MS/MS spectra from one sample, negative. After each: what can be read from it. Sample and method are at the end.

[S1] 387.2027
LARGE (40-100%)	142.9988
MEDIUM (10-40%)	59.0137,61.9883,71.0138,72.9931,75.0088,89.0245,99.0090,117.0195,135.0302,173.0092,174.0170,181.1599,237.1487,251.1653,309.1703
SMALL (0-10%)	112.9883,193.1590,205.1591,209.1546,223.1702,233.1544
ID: Tentative composition C19H31O8-. Confidence 0.75. Energy setting: 27.5.
Peak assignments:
- 59.0137 C2H3O2-
- 71.0138 C3H3O2-
- 72.9931 C2HO3-
- 75.0088 C2H3O3-
- 89.0245 C3H5O3-
- 99.0090 C4H3O3-
- 112.9883 C4HO4-
- 117.0195 C4H5O4-
- 135.0302 C4H7O5-
- 142.9988 C5H3O5-
- 173.0092 C6H5O6-
- 174.0170 C6H6O6-•
- 181.1599 C12H21O-
- 205.1591 C14H21O- (loss of C5H10O7)
- 209.1546 C13H21O2- (loss of C6H10O6)
- 223.1702 C14H23O2- (loss of C5H8O6)
- 233.1544 C15H21O2- (loss of C4H10O6)
- 251.1653 C15H23O3- (loss of C4H8O5)
- 309.1703 C17H25O5- (loss of C2H6O3)

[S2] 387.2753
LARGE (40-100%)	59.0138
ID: Probably MG 16:1, C19H36O4, as [M+CH3COO]-. Confidence 0.78. Energy setting: 27.5.
Peak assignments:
- 59.0138 C2H3O2-

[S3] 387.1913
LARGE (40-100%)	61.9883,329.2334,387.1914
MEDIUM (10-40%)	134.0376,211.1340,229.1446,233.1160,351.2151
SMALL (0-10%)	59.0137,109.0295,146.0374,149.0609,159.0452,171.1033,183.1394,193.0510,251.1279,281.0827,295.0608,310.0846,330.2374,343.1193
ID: Tentative composition C21H27N2O5-. Confidence 0.57. Energy setting: 27.5.
Peak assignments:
- 59.0137 C2H3O2-
- 109.0295 C6H5O2-
- 134.0376 C8H6O2-•
- 149.0609 C9H9O2-
- 159.0452 C10H7O2-
- 171.1033 C9H15O3-
- 183.1394 C11H19O2-
- 193.0510 C10H9O4- (loss of C11H18N2O)
- 211.1340 C12H19O3- (loss of C9H8N2O2)
- 229.1446 C12H21O4- (loss of C9H6N2O)
- 387.1914 precursor

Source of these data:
Species named by the depositors: Coriandrum sativum
Acquired on: Q Exactive
Study: Reference metabolome of Coriandrum sativum, several tissues, redundant spectra removed
